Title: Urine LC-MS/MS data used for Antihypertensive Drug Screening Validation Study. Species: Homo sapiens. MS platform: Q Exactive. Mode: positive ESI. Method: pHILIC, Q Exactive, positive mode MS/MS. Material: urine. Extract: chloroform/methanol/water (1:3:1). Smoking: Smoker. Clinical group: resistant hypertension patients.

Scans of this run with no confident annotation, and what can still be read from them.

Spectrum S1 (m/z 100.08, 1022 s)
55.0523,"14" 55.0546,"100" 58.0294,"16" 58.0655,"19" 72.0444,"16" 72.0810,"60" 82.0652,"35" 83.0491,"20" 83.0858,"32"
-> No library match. No confident formula.

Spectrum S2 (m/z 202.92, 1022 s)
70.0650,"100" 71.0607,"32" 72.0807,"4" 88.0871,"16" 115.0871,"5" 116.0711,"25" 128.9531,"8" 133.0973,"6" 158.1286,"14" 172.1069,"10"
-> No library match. No confident formula.

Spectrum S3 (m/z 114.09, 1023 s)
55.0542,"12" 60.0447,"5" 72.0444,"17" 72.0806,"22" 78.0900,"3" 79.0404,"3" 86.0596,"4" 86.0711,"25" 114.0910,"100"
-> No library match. No confident formula. Low-mass fragments fit 86.0711 C3H8N3+, 86.0596 C4H8NO+, 72.0806 C4H10N+, 72.0444 C3H6NO+, 60.0447 C2H6NO+, 55.0542 C4H7+.

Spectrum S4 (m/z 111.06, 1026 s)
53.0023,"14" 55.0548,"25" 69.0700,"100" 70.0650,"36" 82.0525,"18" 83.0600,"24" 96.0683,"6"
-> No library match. No confident formula.

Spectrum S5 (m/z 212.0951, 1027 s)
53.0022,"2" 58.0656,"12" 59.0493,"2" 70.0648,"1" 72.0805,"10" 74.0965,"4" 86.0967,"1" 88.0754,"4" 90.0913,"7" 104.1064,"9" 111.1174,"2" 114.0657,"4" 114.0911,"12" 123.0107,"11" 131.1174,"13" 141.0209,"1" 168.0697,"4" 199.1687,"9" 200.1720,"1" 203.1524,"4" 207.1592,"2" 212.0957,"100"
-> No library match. No confident formula. Low-mass fragments fit 90.0913 C4H12NO+, 88.0754 C4H10NO+, 86.0967 C5H12N+, 74.0965 C4H12N+, 72.0805 C4H10N+, 70.0648 C4H8N+, 59.0493 C3H7O+, 58.0656 C3H8N+.

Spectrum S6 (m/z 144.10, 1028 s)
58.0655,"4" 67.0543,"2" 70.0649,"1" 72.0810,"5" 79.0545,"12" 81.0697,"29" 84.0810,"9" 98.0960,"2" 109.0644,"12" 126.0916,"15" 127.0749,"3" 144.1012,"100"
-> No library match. No confident formula. Low-mass fragments fit 127.0749 C7H11O2+, 98.0960 C6H12N+, 81.0697 C6H9+, 72.0810 C4H10N+, 70.0649 C4H8N+.

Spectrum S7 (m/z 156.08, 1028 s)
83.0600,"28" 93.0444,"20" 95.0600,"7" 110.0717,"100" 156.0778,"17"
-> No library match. No confident formula.

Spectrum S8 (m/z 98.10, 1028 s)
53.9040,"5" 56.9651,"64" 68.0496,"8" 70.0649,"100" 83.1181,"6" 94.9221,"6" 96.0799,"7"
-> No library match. No confident formula.

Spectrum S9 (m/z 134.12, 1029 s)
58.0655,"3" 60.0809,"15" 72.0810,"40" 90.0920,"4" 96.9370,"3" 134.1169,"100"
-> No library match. No confident formula.

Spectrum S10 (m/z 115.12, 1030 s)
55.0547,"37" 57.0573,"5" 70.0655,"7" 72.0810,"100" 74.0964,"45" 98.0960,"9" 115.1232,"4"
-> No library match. No confident formula.

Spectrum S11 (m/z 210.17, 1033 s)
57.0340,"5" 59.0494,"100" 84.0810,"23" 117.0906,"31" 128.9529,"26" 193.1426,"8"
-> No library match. No confident formula.

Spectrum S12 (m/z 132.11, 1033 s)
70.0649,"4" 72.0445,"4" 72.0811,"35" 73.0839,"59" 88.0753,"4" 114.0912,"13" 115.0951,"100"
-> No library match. No confident formula.

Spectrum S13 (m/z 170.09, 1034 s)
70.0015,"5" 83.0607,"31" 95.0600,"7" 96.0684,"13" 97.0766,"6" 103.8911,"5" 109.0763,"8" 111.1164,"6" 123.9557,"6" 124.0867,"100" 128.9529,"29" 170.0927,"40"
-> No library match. No confident formula.

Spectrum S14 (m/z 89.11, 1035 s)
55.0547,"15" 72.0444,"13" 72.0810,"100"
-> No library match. No confident formula.

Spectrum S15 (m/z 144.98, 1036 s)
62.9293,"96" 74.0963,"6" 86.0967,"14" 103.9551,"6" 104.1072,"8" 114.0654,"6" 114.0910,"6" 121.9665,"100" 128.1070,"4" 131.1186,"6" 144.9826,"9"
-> Reads as inorganic or metal-containing ion. This scan alone may not settle the call. (p = 0.78)
